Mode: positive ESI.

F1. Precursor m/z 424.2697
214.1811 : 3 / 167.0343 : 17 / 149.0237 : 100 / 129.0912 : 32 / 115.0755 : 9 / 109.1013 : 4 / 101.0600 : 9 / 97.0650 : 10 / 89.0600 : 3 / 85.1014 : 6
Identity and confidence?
Likely formula C23H34O6 ([M+NH4]+, ion C23H38NO6+). Retention time: 11.0 min.
Peak formulas, by exact mass: m/z 85.1014 C6H13+ | m/z 97.0650 C6H9O+ | m/z 101.0600 C5H9O2+ | m/z 115.0755 C6H11O2+ | m/z 129.0912 C7H13O2+ | m/z 149.0237 C8H5O3+ | m/z 167.0343 C8H7O4+

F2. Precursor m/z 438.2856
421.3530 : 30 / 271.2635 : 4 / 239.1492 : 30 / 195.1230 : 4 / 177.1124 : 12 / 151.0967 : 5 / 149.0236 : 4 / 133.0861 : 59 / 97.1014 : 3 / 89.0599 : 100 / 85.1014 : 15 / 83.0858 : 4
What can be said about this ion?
Best ion formula, uncertain: C24H40NO6+. Retention time: 11.1 min.
Peak formulas, by exact mass: m/z 85.1014 C6H13+ | m/z 151.0967 C6H15O4+ | m/z 239.1492 C10H23O6+ | m/z 271.2635 C17H35O2+

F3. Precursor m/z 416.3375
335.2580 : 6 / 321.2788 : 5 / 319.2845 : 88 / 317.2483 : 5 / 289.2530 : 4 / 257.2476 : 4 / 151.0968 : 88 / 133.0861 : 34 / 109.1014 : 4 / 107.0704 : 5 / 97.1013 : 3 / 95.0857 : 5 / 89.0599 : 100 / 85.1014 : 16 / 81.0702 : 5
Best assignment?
Likely formula C23H42O5 ([M+NH4]+, ion C23H46NO5+). Retention time: 11.2 min.
Peak formulas, by exact mass: m/z 81.0702 C6H9+ | m/z 85.1014 C6H13+ | m/z 95.0857 C7H11+ | m/z 107.0704 C4H11O3+ | m/z 151.0968 C6H15O4+ | m/z 317.2483 C21H33O2+ | m/z 319.2845 C18H39O4+ | m/z 321.2788 C21H37O2+ | m/z 335.2580 C21H35O3+

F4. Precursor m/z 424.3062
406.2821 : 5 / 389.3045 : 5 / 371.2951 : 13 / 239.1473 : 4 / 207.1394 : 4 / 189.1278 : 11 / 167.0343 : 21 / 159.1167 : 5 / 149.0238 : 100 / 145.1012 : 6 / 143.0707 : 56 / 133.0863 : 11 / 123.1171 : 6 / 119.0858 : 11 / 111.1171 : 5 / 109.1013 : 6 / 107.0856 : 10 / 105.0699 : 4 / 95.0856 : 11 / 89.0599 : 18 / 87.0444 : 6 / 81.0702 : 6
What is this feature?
Best ion formula, uncertain: C24H42NO5+. Retention time: 11.2 min.
Peak formulas, by exact mass: m/z 81.0702 C6H9+ | m/z 87.0444 C4H7O2+ | m/z 95.0856 C7H11+ | m/z 105.0699 C8H9+ | m/z 107.0856 C8H11+ | m/z 109.1013 C8H13+ | m/z 111.1171 C8H15+ | m/z 119.0858 C9H11+ | m/z 123.1171 C9H15+ | m/z 143.0707 C7H11O3+ | m/z 145.1012 C11H13+ | m/z 149.0238 C8H5O3+ | m/z 159.1167 C12H15+ | m/z 167.0343 C8H7O4+ | m/z 189.1278 C13H17O+

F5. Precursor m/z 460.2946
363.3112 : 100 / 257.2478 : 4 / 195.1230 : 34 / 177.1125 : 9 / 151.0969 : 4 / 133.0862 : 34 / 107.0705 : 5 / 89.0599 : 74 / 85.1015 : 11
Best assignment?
[M+NH4]+ of C20H42O8S; probably CCCCCCCCCCCCOCCOCCOCCOCCOS(=O)(=O)O or a near isomer. Likely class: Organic sulfuric acids and derivatives. Retention time: 11.2 min.
Possible structures for C20H42O8S [M+NH4]+ (probability): CCCCCCCCCCCCOCCOCCOCCOCCOS(=O)(=O)O 75% | none of these 25%
Peak formulas, by exact mass: m/z 85.1015 C6H13+ | m/z 89.0599 C4H9O2+ | m/z 107.0705 C4H11O3+ | m/z 133.0862 C6H13O3+ | m/z 151.0969 C6H15O4+ | m/z 177.1125 C8H17O4+ | m/z 195.1230 C8H19O5+ | m/z 257.2478 C16H33O2+ | m/z 363.3112 C20H43O5+

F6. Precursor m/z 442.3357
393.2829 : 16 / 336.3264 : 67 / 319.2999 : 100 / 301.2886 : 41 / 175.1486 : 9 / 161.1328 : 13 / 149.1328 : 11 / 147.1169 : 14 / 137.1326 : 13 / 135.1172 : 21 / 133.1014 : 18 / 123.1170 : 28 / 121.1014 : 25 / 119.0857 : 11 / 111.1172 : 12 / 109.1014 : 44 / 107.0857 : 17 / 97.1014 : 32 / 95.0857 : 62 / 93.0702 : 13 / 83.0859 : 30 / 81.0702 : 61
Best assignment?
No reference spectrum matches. Ranked ion formulas (unconfirmed): C25H48NO3S+ 0.88. If right, neutral C25H47NO3S, [M+H]+. If C25H48NO3S+: fragment formulas: 393.2829 C24H41O2S+, 336.3264 C22H42NO+, 319.2999 C22H39O+, 301.2886 C22H37+, 175.1486 C13H19+, 161.1328 C12H17+, 149.1328 C11H17+, 147.1169 C11H15+, 137.1326 C10H17+, 135.1172 C10H15+, 133.1014 C10H13+, 123.1170 C9H15+, 121.1014 C9H13+, 119.0857 C9H11+, 111.1172 C8H15+, 109.1014 C8H13+, 107.0857 C8H11+, 97.1014 C7H13+, 95.0857 C7H11+, 93.0702 C7H9+, 83.0859 C6H11+, 81.0702 C6H9+. Retention time: 11.4 min.

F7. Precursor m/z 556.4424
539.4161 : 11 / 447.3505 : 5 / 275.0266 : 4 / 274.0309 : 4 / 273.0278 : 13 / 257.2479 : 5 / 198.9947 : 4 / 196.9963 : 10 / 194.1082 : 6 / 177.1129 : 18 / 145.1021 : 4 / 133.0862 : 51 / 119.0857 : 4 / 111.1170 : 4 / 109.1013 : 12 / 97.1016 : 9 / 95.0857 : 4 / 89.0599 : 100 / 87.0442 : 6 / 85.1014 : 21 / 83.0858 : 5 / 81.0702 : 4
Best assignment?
[M+NH4]+ of C28H58O9; a weak lead is Octaethylene glycol monododecyl ether, CCCCCCCCCCCCOCCOCCOCCOCCOCCOCCOCCOCCO or something close to it. Likely class: Organooxygen compounds. Retention time: 11.5 min.
Possible structures for C28H58O9 [M+NH4]+ (probability): Octaethylene glycol monododecyl ether, CCCCCCCCCCCCOCCOCCOCCOCCOCCOCCOCCOCCO 54% | none of these 46%
Peak formulas, by exact mass: m/z 81.0702 C6H9+ | m/z 83.0858 C6H11+ | m/z 85.1014 C6H13+ | m/z 87.0442 C4H7O2+ | m/z 89.0599 C4H9O2+ | m/z 95.0857 C7H11+ | m/z 97.1016 C7H13+ | m/z 109.1013 C8H13+ | m/z 111.1170 C8H15+ | m/z 119.0857 C9H11+ | m/z 133.0862 C6H13O3+ | m/z 145.1021 C11H13+ | m/z 177.1129 C8H17O4+ | m/z 257.2479 C16H33O2+ | m/z 539.4161 C28H59O9+

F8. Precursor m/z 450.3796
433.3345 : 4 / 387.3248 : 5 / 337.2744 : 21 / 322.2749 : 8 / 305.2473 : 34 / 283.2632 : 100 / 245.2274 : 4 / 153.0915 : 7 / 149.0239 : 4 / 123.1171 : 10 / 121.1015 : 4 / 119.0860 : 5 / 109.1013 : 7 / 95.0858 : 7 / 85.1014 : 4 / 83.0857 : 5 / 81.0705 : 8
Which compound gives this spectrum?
Ion formula C24H52NO6+; adduct and structure open. Some main peaks are unassigned, so the spectrum may be mixed. Retention time: 11.5 min.

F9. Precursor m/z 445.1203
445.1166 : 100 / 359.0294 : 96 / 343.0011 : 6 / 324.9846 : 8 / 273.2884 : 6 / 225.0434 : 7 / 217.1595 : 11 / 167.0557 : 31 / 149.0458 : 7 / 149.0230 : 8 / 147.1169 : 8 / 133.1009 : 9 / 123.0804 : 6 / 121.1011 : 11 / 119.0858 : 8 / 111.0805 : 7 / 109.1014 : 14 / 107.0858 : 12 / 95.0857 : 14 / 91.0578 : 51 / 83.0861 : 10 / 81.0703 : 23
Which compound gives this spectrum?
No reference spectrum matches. No confident formula. Low-mass fragments fit 147.1169 C11H15+, 133.1009 C10H13+, 123.0804 C8H11O+, 121.1011 C9H13+, 119.0858 C9H11+, 111.0805 C7H11O+, 109.1014 C8H13+, 107.0858 C8H11+, 95.0857 C7H11+, 83.0861 C6H11+, 81.0703 C6H9+. Retention time: 11.5 min.

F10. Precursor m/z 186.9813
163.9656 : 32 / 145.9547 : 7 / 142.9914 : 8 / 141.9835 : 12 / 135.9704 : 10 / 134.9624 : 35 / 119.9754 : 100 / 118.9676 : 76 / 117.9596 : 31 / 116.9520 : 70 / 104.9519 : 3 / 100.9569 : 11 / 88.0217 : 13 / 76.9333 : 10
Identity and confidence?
Reads as inorganic or metal-containing ion. Retention time: 11.7 min.

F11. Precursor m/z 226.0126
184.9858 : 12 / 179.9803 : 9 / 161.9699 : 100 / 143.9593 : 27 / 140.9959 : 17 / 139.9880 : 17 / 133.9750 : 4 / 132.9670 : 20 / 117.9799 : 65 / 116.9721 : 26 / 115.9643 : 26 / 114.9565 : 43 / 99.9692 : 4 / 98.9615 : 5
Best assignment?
Reads as inorganic or metal-containing ion. Retention time: 11.7 min.

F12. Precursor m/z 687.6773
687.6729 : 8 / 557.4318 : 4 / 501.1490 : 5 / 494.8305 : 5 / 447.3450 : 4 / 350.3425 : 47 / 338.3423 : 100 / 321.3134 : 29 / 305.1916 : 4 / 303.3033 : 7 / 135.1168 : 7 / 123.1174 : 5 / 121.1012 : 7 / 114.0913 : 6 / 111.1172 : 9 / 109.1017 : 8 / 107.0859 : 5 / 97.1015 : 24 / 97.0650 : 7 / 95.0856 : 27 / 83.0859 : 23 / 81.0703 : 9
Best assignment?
[M+H]+ of C45H86N2O2; a weak lead is N-[[[(Z)-docos-13-enoyl]amino]methyl]docos-13-enamide, CCCCCCCCC=CCCCCCCCCCCCC(=O)NCNC(=O)CCCCCCCCCCCC=CCCCCCCCC or something close to it. Retention time: 11.7 min.
Possible structures for C45H86N2O2 [M+H]+ (probability): N-[[[(Z)-docos-13-enoyl]amino]methyl]docos-13-enamide, CCCCCCCCC=CCCCCCCCCCCCC(=O)NCNC(=O)CCCCCCCCCCCC=CCCCCCCCC 62% | none of these 38%
Peak formulas, by exact mass: m/z 81.0703 C6H9+ | m/z 83.0859 C6H11+ | m/z 95.0856 C7H11+ | m/z 97.0650 C6H9O+ | m/z 97.1015 C7H13+ | m/z 107.0859 C8H11+ | m/z 109.1017 C8H13+ | m/z 111.1172 C8H15+ | m/z 114.0913 C6H12NO+ | m/z 121.1012 C9H13+ | m/z 123.1174 C9H15+ | m/z 135.1168 C10H15+ | m/z 338.3423 C22H44NO+ | m/z 350.3425 C23H44NO+ | m/z 687.6729 C45H87N2O2+ precursor

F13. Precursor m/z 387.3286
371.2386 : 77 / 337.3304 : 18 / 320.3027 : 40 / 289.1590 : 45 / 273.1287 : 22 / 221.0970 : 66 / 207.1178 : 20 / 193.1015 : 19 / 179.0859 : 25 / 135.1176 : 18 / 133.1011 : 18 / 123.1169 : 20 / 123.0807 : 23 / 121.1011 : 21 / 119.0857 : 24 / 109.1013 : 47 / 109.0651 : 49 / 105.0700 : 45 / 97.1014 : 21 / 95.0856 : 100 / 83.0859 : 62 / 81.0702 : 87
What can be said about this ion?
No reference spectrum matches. No confident formula. Low-mass fragments fit 135.1176 C10H15+, 133.1011 C10H13+, 123.1169 C9H15+, 123.0807 C8H11O+, 121.1011 C9H13+, 119.0857 C9H11+, 109.1013 C8H13+, 109.0651 C7H9O+, 105.0700 C8H9+, 97.1014 C7H13+, 95.0856 C7H11+, 83.0859 C6H11+, 81.0702 C6H9+. Retention time: 12.0 min.

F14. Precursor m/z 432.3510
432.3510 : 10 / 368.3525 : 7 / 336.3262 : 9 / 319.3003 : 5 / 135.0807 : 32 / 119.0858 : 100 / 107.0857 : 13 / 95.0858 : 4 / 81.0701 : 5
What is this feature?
Best ion formula, uncertain: C24H50NO3S+. A better scan would help confirm this. Retention time: 12.0 min.
Peak formulas, by exact mass: m/z 81.0701 C6H9+ | m/z 107.0857 C8H11+ | m/z 119.0858 C9H11+ | m/z 135.0807 C9H11O+ | m/z 319.3003 C22H39O+ | m/z 336.3262 C22H42NO+ | m/z 368.3525 C23H46NO2+ | m/z 432.3510 C24H50NO3S+ precursor

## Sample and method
Source given for the study: environmental samples
Acquired on: Q-Exactive
Preparation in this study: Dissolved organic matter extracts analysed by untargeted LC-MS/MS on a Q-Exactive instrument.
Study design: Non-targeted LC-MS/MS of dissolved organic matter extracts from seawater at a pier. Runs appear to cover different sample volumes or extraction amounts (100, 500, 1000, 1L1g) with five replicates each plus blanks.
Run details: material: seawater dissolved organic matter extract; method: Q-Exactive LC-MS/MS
Project: DOM Scripps Pier - 02162016
